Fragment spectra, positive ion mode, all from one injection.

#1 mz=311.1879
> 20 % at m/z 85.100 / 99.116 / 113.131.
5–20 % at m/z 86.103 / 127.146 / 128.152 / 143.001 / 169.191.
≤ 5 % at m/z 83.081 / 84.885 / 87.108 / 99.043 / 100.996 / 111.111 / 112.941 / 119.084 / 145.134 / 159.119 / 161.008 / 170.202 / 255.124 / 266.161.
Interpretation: By mass alone: 113.131 C8H17+, 99.116 C7H15+, 85.100 C6H13+. Candidate ion formulas, none certain: C16H28N2O2P+ 0.34. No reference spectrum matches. Retention 337 s.

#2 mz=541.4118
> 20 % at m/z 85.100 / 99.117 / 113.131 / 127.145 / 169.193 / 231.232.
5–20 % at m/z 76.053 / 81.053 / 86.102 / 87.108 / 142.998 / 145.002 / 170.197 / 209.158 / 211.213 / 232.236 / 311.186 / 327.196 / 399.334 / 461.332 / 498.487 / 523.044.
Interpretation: By mass alone: 142.998 C5H3O5+, 113.131 C8H17+, 99.117 C7H15+, 85.100 C6H13+. No confident formula. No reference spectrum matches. Retention 337 s.

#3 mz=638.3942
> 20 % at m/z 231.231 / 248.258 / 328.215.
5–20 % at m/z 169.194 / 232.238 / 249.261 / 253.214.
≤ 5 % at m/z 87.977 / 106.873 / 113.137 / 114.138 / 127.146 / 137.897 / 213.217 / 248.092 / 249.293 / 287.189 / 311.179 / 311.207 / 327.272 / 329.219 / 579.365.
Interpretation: Ion formula probably C28H64NO10S2+. This ion alone may not settle the call. Much of the strong signal is not assigned to this ion. Retention 338 s.

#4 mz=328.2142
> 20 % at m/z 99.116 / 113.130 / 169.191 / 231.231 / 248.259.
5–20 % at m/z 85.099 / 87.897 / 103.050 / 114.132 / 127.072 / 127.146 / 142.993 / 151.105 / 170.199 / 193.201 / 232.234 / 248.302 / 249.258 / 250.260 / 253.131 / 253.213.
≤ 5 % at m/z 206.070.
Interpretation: Losses from the precursor: SO3 to 248.259. By mass alone: 99.116 C7H15+. No confident formula. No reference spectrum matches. Retention 338 s.

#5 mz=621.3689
> 20 % at m/z 85.100 [C6H13+] / 99.116 [C7H15+] / 113.131 / 127.146 / 143.000 [C2H7O5S+] / 161.009 / 169.195 [C12H25+] / 170.195 / 231.231 [C14H31O2+] / 311.189 [C14H31O5S+] / 312.192.
5–20 % at m/z 86.111 / 100.117 / 144.003 / 162.016 / 231.048 / 232.234 / 261.238 / 287.185 / 313.182 [C17H29O3S+] / 477.987 / 543.273.
Interpretation: Ion formula probably C28H61O10S2+. Retention 339 s.

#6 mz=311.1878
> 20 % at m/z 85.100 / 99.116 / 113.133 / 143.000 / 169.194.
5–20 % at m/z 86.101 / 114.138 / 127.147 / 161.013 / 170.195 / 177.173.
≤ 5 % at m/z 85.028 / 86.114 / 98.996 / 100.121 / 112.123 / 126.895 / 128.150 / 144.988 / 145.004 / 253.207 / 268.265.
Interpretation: By mass alone: 169.194 C12H25+, 127.147 C9H19+, 113.133 C8H17+, 99.116 C7H15+, 85.100 C6H13+. Candidate ion formulas, none certain: C16H28N2O2P+ 0.26. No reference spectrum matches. Retention 339 s.

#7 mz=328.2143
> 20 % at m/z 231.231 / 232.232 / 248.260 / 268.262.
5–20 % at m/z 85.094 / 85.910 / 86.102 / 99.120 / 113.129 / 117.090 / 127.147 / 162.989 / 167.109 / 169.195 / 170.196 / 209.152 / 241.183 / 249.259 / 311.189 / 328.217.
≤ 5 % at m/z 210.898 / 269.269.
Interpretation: By mass alone: 169.195 C12H25+, 127.147 C9H19+. No confident formula. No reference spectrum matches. Retention 340 s.

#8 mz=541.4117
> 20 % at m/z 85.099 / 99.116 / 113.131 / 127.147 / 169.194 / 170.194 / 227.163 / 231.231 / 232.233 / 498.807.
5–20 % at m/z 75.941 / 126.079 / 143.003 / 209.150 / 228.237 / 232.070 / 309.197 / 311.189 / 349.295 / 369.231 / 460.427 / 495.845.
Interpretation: By mass alone: 169.194 C12H25+, 127.147 C9H19+, 99.116 C7H15+. No confident formula. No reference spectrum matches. Retention 340 s.

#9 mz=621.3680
> 20 % at m/z 85.101 [C6H13+] / 99.115 / 113.131 [C8H17+] / 127.147 [C9H19+] / 143.000 [C2H7O5S+] / 169.194 [C12H25+] / 231.229 / 311.186.
5–20 % at m/z 93.047 / 99.926 / 114.136 / 115.134 / 134.086 / 138.094 / 168.868 / 231.270 / 232.231 / 243.154 / 312.196 / 313.189 / 542.407 / 582.581.
Interpretation: Ion formula probably C28H61O10S2+. Class: Organic sulfuric acids and derivatives. Retention 340 s.
Ranked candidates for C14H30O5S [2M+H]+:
- C12-ae1s (tentative), CCCCCCCCCCCCOCCOS(=O)(=O)O 11%
- not listed 89%

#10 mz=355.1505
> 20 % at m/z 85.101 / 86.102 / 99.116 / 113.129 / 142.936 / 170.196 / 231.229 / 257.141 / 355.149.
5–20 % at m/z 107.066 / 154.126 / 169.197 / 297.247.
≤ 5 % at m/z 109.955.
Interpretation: By mass alone: 99.116 C7H15+, 85.101 C6H13+. No confident formula. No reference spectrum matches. Retention 343 s.

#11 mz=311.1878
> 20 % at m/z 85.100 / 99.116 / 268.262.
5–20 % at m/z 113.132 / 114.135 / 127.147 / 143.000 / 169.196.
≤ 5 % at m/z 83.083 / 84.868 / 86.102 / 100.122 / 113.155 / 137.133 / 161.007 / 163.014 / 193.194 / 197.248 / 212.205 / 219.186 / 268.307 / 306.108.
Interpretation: By mass alone: 169.196 C12H25+, 127.147 C9H19+, 113.132 C8H17+, 99.116 C7H15+, 85.100 C6H13+. No confident formula. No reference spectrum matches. Retention 344 s.

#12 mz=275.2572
> 20 % at m/z 85.099 / 89.058 / 107.069 [C4H11O3+] / 275.257 [precursor].
5–20 % at m/z 86.913 / 106.906 / 107.891 / 113.130 / 155.157 / 169.199 / 213.223 / 257.248 [C16H33O2+ (loss of H2O)].
≤ 5 % at m/z 107.130 / 257.154.
Interpretation: Tentatively 2-(2-dodecoxyethoxy)ethanol, CCCCCCCCCCCCOCCOCCO or a related isomer (C16H34O3, [M+H]+). This scan alone may not settle the call. Retention 347 s.
Ranked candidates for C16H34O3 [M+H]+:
- 2-(2-dodecoxyethoxy)ethanol, CCCCCCCCCCCCOCCOCCO 52%
- not listed 48%

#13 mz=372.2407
> 20 % at m/z 107.069 [C4H11O3+] / 187.026 [C4H11O6S+] / 275.255 [C16H35O3+ (loss of H3NO3S)] / 276.259 / 355.213 [C16H35O6S+ (loss of NH3)].
5–20 % at m/z 85.100 [C6H13+] / 108.074 / 268.265 / 292.284.
≤ 5 % at m/z 78.969 / 79.105 / 89.061 / 107.095 / 125.081 / 169.193 / 187.067 / 189.019 / 205.037 / 268.199 / 269.265 / 293.288 / 357.212.
Interpretation: Tentatively 2-(2-dodecoxyethoxy)ethyl hydrogen sulfate, CCCCCCCCCCCCOCCOCCOS(=O)(=O)O or a related isomer (C16H34O6S, [M+NH4]+). Retention 348 s.
Ranked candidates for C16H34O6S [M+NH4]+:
- 2-(2-dodecoxyethoxy)ethyl hydrogen sulfate, CCCCCCCCCCCCOCCOCCOS(=O)(=O)O 62%
- not listed 38%

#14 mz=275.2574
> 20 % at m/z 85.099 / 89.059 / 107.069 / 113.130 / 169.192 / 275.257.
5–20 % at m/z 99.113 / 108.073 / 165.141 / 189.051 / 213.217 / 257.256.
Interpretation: Ion formula probably C16H35O3+. This scan alone may not settle the call. Retention 348 s.

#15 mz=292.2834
> 20 % at m/z 107.069 [C4H11O3+] / 180.069 / 275.259 [C16H35O3+ (loss of NH3)].
5–20 % at m/z 89.063 / 108.072 / 127.146 / 133.066 / 212.907 / 273.973 / 275.782 / 276.172 / 276.275.
≤ 5 % at m/z 275.346 / 275.977.
Interpretation: C16H38NO3+; most likely C16H34O3 as [M+NH4]+. No structure assigned. This scan alone may not settle the call. Retention 350 s.
Ranked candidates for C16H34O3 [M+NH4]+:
- 2-(2-dodecoxyethoxy)ethanol, CCCCCCCCCCCCOCCOCCO 42%
- 2-[2-(10-methylundecoxy)ethoxy]ethanol, CC(C)CCCCCCCCCOCCOCCO 3%
- not listed 55%

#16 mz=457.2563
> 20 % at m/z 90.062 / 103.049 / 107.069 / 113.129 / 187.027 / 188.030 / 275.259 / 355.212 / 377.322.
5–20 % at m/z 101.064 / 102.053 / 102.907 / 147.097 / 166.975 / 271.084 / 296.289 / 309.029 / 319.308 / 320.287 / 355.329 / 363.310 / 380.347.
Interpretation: By mass alone: 107.069 C4H11O3+, 103.049 C3H7N2O2+. No confident formula. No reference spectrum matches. Retention 352 s.

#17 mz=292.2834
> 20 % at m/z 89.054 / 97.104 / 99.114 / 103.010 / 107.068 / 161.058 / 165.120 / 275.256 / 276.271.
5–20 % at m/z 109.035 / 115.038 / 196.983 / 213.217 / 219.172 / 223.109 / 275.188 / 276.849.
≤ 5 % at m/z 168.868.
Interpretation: Ion formula C16H38NO3+; adduct and structure open. This scan alone may not settle the call. Much of the strong signal is not assigned to this ion. Retention 352 s.

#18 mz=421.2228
> 20 % at m/z 341.266 [C18H38NaO4+ (loss of SO3)] / 342.269.
5–20 % at m/z 421.223 [precursor].
≤ 5 % at m/z 343.272.
Interpretation: Likely 2-[2-(2-dodecoxyethoxy)ethoxy]ethyl hydrogen sulfate, CCCCCCCCCCCCOCCOCCOCCOS(=O)(=O)O or a close isomer (C18H38O7S, [M+Na]+). Retention 355 s.
Ranked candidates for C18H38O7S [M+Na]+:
- 2-[2-(2-dodecoxyethoxy)ethoxy]ethyl hydrogen sulfate, CCCCCCCCCCCCOCCOCCOCCOS(=O)(=O)O 73%
- not listed 27%

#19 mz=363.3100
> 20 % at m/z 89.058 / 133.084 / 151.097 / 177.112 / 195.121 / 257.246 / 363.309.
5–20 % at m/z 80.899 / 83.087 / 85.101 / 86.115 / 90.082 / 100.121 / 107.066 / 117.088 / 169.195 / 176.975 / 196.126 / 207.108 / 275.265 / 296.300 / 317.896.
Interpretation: Ion formula C20H43O5+; adduct and structure open. This scan alone may not settle the call. Retention 362 s.

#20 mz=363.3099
> 20 % at m/z 89.059 / 133.085 / 177.113 / 195.121 [C8H19O5+] / 257.251 / 363.309 [precursor].
5–20 % at m/z 85.105 / 90.063 / 100.121 / 107.069 [C4H11O3+] / 113.131 [C8H17+] / 133.107 / 134.089 / 135.030 / 135.101 [C6H15O3+] / 169.195 [C12H25+] / 178.117 / 196.125 / 213.226 / 214.229 / 258.249 / 301.344.
Interpretation: Tentatively 3,6,9,12-Tetraoxatetracosan-1-ol, CCCCCCCCCCCCOCCOCCOCCOCCO or a related isomer (C20H42O5, [M+H]+). Retention 363 s.
Ranked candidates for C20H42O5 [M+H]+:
- 3,6,9,12-Tetraoxatetracosan-1-ol, CCCCCCCCCCCCOCCOCCOCCOCCO 39%
- not listed 61%

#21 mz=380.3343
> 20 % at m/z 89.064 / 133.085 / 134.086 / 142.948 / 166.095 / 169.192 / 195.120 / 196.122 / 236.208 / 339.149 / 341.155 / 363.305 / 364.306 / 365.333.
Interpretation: Ion formula probably C20H46NO5+. This scan alone may not settle the call. Much of the strong signal is not assigned to this ion. Retention 365 s.

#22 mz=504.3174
> 20 % at m/z 133.085 [C6H13O3+] / 195.123 [C8H19O5+] / 363.310 [C20H43O5+] / 364.313 / 407.334 [C22H47O6+ (loss of H3NO3S)] / 424.362.
5–20 % at m/z 89.058 / 99.116 [C7H15+] / 129.056 / 151.096 [C6H15O4+] / 169.189 / 170.194 / 182.927 / 239.147 / 257.252 / 259.263 [C16H35O2+] / 285.829 / 364.376 / 408.341 / 408.384 / 421.351 / 425.363.
Interpretation: Tentatively C12-alkyl-5-ethoxy-sulfate, CCCCCCCCCCCCOCCOCCOCCOCCOCCOS(=O)(=O)O or a related isomer (C22H46O9S, [M+NH4]+). This scan alone may not settle the call. Retention 366 s.
Ranked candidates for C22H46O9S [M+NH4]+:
- C12-alkyl-5-ethoxy-sulfate, CCCCCCCCCCCCOCCOCCOCCOCCOCCOS(=O)(=O)O 57%
- not listed 43%

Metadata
Organism listed for the study: Homo sapiens
MS platform: maXis
Study design: Personal beauty products brought in by volunteers were analysed by LC-MS/MS to catalogue ingredients that later appear on skin. The products were sampled before the study (T0) and when volunteers returned to their normal routine (weeks 7-9). Each run is one product from one volunteer.
Preparation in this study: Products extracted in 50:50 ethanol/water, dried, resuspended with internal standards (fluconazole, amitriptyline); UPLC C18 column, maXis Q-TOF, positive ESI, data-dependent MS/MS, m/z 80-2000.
Method: UPLC-Q-TOF maXis positive mode
Material: personal beauty product
Study: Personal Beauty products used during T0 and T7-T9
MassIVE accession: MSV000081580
